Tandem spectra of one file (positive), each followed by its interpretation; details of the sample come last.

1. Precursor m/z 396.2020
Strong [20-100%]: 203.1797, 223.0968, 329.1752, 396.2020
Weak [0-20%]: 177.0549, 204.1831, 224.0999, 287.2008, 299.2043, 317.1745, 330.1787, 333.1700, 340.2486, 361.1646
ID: Ion C20H30NO7+, likely [M+NH4]+ of C20H26O7; structure open. This scan alone may not settle the call.

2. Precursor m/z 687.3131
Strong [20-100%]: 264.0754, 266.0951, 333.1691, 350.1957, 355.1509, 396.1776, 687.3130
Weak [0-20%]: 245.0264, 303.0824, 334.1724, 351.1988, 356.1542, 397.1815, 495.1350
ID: Peaks explained: 355.1509 C19H24NaO5+, 333.1691 C19H25O5+, 245.0264 C7H10NaO8+. Tentative composition C38H48NaO10+.

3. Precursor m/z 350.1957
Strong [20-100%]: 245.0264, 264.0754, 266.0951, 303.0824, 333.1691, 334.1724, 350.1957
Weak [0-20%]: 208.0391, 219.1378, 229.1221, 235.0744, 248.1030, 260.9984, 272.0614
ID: Mass differences fit NH3 to 333.1691. Tentative composition C19H28NO5+.

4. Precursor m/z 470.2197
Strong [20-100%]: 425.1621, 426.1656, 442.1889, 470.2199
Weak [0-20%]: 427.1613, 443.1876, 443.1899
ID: Mass differences fit C2H4 to 442.1889, C2H7N to 425.1621. Candidate ion formulas, none certain: C23H36NO7S+ (score 0.12, explains 54%). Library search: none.

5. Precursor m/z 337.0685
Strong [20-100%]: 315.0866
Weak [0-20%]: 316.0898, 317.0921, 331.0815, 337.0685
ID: The ion is C17H14NaO6+. Another ion of the same compound would help confirm this. Much of the strong signal is not assigned to this ion.

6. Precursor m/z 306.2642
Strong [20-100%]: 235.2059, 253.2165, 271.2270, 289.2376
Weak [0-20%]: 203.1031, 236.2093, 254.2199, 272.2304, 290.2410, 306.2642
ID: Mass differences fit NH3 to 289.2376, H2O + NH3 to 271.2270. Tentative composition C16H36NO4+.
Chance of each structure for C16H32O4 [M+NH4]+: 9,10-Dihydroxyhexadecanoic acid, CCCCCCC(O)C(O)CCCCCCCC(=O)O (0.27) | something else (0.73)

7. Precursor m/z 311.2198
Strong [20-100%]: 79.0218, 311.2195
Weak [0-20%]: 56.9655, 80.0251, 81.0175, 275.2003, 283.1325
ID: The ion is C16H32NaO4+. Another ion of the same compound would help confirm this.

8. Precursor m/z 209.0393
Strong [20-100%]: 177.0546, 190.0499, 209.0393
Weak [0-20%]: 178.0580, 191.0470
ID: Likely inorganic or metal-containing ion. This scan alone may not settle the call.

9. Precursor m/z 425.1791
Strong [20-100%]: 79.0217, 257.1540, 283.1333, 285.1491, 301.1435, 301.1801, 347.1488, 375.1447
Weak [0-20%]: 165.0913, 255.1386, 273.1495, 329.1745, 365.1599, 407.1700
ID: Tentative composition C21H29O9+. Another ion of the same compound would help confirm this.

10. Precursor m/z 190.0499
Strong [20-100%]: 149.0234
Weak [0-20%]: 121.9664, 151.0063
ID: Tentative composition C10H8NO3+.

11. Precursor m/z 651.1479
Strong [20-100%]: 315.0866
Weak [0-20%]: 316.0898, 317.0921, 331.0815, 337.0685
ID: Likely Pectolinarigenin, COc1ccc(-c2cc(=O)c3c(O)c(OC)c(O)cc3o2)cc1 or a close isomer (C17H14O6, [2M+Na]+). Class: Flavonoids. Another ion of the same compound would help confirm this.

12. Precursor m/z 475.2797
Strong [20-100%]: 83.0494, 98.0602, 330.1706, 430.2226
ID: Mass differences fit C2H7N to 430.2226. Peaks explained: 430.2226 C24H32NO6+, 330.1706 C19H24NO4+, 98.0602 C5H8NO+. Ion C26H39N2O6+, likely [M+H]+ of C26H38N2O6; structure open.

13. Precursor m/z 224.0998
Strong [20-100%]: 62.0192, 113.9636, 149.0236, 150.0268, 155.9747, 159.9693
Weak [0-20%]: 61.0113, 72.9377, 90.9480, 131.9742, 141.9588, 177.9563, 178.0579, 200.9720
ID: Mass differences fit C2H6O to 178.0579. The ion is C12H15O4+. The selected precursor is its M+1 isotope peak.

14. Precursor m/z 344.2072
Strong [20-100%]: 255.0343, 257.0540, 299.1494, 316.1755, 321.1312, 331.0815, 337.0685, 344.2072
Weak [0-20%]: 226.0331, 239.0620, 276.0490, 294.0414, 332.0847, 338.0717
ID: Mass differences fit C2H4 to 316.1755, C2H7N to 299.1494. Formula: undetermined. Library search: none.

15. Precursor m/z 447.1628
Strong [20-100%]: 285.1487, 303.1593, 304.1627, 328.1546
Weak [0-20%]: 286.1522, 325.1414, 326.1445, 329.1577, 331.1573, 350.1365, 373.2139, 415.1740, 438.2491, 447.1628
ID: Ion C21H28NaO9+, likely [M+Na]+ of C21H28O9; structure open. Another ion of the same compound would help confirm this.

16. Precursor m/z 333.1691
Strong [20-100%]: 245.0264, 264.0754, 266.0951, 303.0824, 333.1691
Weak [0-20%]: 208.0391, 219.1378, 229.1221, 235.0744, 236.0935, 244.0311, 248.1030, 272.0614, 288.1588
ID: The ion is C19H25O5+. This scan alone may not settle the call.

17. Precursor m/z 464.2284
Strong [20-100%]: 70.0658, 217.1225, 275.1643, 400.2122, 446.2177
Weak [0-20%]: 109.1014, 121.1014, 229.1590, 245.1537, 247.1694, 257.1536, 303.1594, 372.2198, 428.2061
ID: Mass differences fit H2O to 446.2177, CH2O2 + H2O to 400.2122. Ion C24H34NO8+, likely [M+H]+ of C24H33NO8; structure open.

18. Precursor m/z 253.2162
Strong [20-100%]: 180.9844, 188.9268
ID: The ion is C16H29O2+. This scan alone may not settle the call. Much of the strong signal is not assigned to this ion.

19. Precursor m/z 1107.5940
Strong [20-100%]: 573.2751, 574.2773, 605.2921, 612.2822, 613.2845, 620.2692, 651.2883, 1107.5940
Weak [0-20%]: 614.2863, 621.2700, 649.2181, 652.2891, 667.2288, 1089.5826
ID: Mass differences fit H2O to 1089.5826. Ion C54H91O23+, likely [M+H]+ of C54H90O23; structure open. Class: Steroids and steroid derivatives. This scan alone may not settle the call.

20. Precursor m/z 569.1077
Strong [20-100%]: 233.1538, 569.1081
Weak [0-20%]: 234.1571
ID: The ion is C31H21O11+. This scan alone may not settle the call.

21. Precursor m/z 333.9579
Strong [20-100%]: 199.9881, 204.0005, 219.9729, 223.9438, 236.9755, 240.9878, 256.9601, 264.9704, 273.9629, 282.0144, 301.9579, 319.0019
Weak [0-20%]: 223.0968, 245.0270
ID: Likely inorganic or metal-containing ion.

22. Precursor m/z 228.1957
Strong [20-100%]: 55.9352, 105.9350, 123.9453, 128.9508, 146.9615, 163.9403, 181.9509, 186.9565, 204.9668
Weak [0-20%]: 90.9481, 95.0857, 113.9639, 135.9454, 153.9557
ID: Likely inorganic or metal-containing ion.

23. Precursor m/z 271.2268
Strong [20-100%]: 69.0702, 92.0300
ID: The ion is C16H31O3+. This scan alone may not settle the call. Much of the strong signal is not assigned to this ion.

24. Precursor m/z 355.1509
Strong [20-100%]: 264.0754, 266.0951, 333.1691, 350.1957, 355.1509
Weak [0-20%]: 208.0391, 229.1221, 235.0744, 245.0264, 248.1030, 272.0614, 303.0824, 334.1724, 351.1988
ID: The ion is C19H24NaO5+. Another ion of the same compound would help confirm this.

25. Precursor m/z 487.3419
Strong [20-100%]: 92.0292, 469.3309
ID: Mass differences fit H2O to 469.3309. Ion C30H47O5+, likely [M+H]+ of C30H46O5; structure open. Much of the strong signal is not assigned to this ion.

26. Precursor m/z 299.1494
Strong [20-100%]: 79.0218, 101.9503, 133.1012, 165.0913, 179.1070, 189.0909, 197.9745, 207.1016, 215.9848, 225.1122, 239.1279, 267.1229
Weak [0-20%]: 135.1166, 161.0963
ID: Mass differences fit CH4O to 267.1229, C2H4O2 to 239.1279. Small ions: 165.0913 C10H13O2+, 135.1166 C10H15+, 133.1012 C10H13+. Candidate ion formulas, none certain: C15H23O6+ (score 0.26, explains 72%). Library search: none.

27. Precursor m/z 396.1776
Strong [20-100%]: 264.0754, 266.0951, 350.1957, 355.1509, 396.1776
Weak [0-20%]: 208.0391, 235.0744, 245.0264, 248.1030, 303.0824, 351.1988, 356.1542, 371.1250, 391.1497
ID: Tentative composition C21H27NNaO5+.

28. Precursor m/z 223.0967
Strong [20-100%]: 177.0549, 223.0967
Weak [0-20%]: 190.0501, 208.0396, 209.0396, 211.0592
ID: Mass differences fit C2H6O to 177.0549. Tentative composition C12H15O4+.

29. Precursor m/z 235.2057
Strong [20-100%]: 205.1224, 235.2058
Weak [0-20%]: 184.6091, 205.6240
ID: The ion is C16H27O+. May be an in-source fragment.
